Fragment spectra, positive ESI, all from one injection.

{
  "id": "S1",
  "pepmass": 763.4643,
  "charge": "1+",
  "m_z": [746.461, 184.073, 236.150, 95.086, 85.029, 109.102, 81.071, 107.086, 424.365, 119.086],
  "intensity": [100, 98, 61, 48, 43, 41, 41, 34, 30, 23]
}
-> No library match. Formula: undetermined. Small ions: 109.102 C8H13+, 95.086 C7H11+, 85.029 C4H5O2+. tR 765 s.

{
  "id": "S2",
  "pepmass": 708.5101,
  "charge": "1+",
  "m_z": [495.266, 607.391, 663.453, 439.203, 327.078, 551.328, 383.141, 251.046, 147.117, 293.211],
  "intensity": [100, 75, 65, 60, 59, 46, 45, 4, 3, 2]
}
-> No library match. Ranked ion formulas (unconfirmed): C46H66N3O3+ (100% of fragment height). Neutral losses: C2H7N to 663.453. tR 848 s.

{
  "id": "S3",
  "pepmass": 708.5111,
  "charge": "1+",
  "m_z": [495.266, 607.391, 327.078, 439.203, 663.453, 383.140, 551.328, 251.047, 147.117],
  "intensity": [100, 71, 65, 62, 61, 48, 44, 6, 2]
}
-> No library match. Ranked ion formulas (unconfirmed): C44H71NO4P+ (100% of fragment height). Neutral losses: C2H7N to 663.453. tR 839 s.

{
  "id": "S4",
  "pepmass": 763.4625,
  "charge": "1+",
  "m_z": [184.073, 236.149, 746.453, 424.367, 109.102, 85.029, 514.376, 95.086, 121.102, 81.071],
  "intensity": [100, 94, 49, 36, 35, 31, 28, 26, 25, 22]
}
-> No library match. Formula: undetermined. Small ions: 109.102 C8H13+, 95.086 C7H11+, 85.029 C4H5O2+. tR 761 s.

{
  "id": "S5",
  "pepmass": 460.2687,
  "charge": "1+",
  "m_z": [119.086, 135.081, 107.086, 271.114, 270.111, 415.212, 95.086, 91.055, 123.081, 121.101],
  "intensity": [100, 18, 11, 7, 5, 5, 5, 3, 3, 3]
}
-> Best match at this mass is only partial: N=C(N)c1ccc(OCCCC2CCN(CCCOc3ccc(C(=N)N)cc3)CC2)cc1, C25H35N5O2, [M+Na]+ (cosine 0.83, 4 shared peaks). Formula: undetermined. Small ions: 135.081 C9H11O+, 119.086 C9H11+, 107.086 C8H11+. tR 837 s.

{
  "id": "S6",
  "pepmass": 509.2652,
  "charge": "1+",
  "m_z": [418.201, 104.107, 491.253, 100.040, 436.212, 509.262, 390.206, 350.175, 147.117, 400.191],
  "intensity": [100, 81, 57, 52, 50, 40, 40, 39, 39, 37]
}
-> Main product ions: 491.253 C29H35N2O5+, 418.201 C26H28NO4+, 104.107 C5H14NO+. C29H37N2O6+; most likely C29H36N2O6 as [M+H]+. No structure assigned. tR 751 s.

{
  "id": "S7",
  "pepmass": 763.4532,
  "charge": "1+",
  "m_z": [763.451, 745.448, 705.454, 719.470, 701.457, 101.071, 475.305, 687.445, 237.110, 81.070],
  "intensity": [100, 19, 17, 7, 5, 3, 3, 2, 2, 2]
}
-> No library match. Formula: undetermined. Small ions: 101.071 C4H9N2O+, 81.070 C6H9+. tR 824 s.

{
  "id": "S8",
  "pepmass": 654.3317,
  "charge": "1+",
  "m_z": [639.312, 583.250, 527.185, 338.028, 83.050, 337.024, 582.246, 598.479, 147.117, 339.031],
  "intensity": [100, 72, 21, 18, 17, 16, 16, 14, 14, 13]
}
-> Tentative composition C33H54NO8P2+. This scan alone may not settle the call. tR 815 s.

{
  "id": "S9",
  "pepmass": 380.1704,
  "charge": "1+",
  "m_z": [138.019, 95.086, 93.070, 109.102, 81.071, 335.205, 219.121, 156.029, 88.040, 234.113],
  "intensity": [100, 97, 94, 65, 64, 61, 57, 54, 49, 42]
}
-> C19H26NO7+; most likely C19H25NO7 as [M+H]+. No structure assigned. This scan alone may not settle the call. tR 832 s.

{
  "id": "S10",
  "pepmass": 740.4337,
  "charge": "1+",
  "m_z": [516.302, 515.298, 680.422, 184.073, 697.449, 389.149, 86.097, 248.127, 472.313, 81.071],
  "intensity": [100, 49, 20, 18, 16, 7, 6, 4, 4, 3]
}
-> Fragment formulas: 515.298 C28H44NaO7+, 184.073 C10H11NNaO+, 86.097 C5H12N+. Tentative composition C40H63NNaO10+. tR 746 s.

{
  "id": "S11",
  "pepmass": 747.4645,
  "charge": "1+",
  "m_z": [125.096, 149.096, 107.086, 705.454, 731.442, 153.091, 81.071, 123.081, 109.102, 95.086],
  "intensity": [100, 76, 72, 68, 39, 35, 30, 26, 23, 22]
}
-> Tentatively Nigericin, COC1CC(CC2CCC(C)C(C(C)C(=O)O)O2)OC2(OC(C)(C3CCC(C)(C4OC(C5OC(O)(CO)C(C)CC5C)CC4C)O3)CC2C)C1C or a related isomer (C40H68O11, [M+Na]+). This ion alone may not settle the call. tR 806 s.

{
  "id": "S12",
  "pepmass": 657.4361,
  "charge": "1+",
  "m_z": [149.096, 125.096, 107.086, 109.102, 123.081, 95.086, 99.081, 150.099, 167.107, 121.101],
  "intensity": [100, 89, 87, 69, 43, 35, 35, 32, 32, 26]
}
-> Peaks explained: 149.096 C10H13O+, 125.096 C8H13O+, 107.086 C8H11+. Tentatively C=CC=CCCC1OC2CCC3(C)OC4C(O)CC5(C)OC(CCC=C(C)C(C)=CC=O)C(C)CC5OC4CC3OC2CCC1(C)O or a related isomer (C39H60O8, [M+H]+). tR 819 s.
Structure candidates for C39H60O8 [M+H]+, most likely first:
- 0.17 C=CC=CCCC1OC2CCC3(C)OC4C(O)CC5(C)OC(CCC=C(C)C(C)=CC=O)C(C)CC5OC4CC3OC2CCC1(C)O
- 0.10 C=CC=CCCC1CC(C)(O)CC2OC3CC4OC5CC(C)C(CCC=C(C)C(C)=CC=O)OC5(C)CC(O)C4OC3(C)CCC2O1
- 0.73 not listed

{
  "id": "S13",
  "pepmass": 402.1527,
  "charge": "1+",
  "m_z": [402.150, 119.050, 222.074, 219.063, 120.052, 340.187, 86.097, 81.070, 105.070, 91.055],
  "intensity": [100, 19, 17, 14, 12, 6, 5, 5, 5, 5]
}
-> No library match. Formula: undetermined. Small ions: 105.070 C8H9+, 86.097 C5H12N+, 81.070 C6H9+. tR 732 s.

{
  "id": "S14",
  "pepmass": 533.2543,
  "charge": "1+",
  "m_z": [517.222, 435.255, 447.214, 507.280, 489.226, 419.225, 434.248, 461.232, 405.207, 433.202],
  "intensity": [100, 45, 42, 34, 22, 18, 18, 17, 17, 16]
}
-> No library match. Formula: undetermined. tR 838 s.

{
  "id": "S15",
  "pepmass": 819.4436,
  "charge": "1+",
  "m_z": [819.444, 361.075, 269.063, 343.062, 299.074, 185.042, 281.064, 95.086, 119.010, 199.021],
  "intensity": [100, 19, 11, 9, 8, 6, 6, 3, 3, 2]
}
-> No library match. Formula: undetermined. Small ions: 95.086 C7H11+. tR 829 s.

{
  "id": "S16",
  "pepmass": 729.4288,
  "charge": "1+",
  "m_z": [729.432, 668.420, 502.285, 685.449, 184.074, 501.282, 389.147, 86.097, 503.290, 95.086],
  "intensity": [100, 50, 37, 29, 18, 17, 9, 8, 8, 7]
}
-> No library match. Formula: undetermined. Small ions: 95.086 C7H11+. tR 732 s.

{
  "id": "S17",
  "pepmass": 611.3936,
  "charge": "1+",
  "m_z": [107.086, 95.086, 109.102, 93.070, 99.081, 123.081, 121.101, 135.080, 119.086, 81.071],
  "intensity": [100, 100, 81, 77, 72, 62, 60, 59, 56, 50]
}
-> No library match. Ranked ion formulas (unconfirmed): C37H55O7+ (100% of fragment height). Top candidate: [M+H]+ of C37H54O7. Under C37H55O7+: fragment formulas: 109.102 C8H13+, 107.086 C8H11+, 95.086 C7H11+. tR 736 s.

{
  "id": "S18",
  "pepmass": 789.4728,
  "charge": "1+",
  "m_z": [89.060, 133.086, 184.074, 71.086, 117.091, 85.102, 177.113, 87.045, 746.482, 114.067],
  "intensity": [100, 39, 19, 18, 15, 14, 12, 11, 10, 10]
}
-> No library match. Formula: undetermined. Small ions: 133.086 C6H13O3+, 89.060 C4H9O2+, 71.086 C5H11+. tR 818 s.

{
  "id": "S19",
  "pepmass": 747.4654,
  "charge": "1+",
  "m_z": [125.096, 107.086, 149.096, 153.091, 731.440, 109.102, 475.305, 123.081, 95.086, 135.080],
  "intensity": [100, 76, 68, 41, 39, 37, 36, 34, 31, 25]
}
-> Tentative composition C42H67O11+. This scan alone may not settle the call. tR 787 s.

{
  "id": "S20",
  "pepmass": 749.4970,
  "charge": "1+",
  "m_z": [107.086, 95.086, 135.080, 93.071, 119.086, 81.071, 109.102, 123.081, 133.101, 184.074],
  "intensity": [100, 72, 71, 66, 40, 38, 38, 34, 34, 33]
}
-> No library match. Formula: undetermined. Small ions: 135.080 C9H11O+, 107.086 C8H11+, 95.086 C7H11+. tR 731 s.

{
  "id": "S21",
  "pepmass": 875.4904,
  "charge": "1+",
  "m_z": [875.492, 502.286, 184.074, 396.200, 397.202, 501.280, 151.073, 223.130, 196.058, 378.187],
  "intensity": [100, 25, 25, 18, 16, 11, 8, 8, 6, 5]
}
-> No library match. Formula: undetermined. tR 767 s.

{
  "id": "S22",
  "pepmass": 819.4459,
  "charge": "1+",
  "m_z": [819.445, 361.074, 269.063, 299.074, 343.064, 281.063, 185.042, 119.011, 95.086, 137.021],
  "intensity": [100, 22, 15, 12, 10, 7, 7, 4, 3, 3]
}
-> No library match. Formula: undetermined. Small ions: 95.086 C7H11+. tR 827 s.

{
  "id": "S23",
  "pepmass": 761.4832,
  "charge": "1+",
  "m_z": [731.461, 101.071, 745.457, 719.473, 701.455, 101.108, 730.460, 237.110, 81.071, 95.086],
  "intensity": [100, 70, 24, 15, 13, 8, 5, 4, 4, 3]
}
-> Tentative composition C41H70NaO11+. This scan alone may not settle the call. tR 841 s.

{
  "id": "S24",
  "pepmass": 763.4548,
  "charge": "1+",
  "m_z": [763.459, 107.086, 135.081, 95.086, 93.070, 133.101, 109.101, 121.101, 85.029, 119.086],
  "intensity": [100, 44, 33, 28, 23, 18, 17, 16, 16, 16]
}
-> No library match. Formula: undetermined. Small ions: 135.081 C9H11O+, 107.086 C8H11+, 95.086 C7H11+. tR 744 s.

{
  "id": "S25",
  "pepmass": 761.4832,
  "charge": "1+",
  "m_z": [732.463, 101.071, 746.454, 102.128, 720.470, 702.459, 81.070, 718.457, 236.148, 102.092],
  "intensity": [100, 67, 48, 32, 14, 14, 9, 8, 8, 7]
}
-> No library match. Formula: undetermined. Small ions: 102.128 C6H16N+, 101.071 C4H9N2O+, 81.070 C6H9+. tR 836 s.

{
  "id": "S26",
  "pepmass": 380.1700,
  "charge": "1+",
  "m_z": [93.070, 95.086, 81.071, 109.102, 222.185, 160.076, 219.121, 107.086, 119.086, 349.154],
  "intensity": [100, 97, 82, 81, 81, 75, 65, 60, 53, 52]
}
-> Tentative composition C19H26NO7+. This scan alone may not settle the call. tR 763 s.

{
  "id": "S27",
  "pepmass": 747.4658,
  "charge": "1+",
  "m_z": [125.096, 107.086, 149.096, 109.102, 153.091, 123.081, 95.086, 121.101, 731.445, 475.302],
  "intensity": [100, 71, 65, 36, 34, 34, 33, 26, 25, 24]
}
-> Tentative composition C42H67O11+. This scan alone may not settle the call. tR 789 s.

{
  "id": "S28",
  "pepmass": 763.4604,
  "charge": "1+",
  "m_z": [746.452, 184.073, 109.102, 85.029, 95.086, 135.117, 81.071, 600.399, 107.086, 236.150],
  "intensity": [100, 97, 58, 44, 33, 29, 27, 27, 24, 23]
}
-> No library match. Formula: undetermined. Small ions: 109.102 C8H13+, 95.086 C7H11+, 85.029 C4H5O2+. tR 767 s.

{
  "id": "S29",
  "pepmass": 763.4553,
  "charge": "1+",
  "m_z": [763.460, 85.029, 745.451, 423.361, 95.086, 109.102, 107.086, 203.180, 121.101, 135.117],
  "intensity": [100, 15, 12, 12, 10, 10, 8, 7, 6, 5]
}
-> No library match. Formula: undetermined. Small ions: 109.102 C8H13+, 95.086 C7H11+, 85.029 C4H5O2+. tR 759 s.

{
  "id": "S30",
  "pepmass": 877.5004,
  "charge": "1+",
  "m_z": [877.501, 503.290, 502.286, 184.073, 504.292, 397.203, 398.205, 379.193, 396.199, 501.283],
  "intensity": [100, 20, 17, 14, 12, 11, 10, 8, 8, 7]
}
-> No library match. Formula: undetermined. tR 732 s.

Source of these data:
Acquired on: Q Exactive
Medium: SY
Extract: methanol
Run type: medium control
Data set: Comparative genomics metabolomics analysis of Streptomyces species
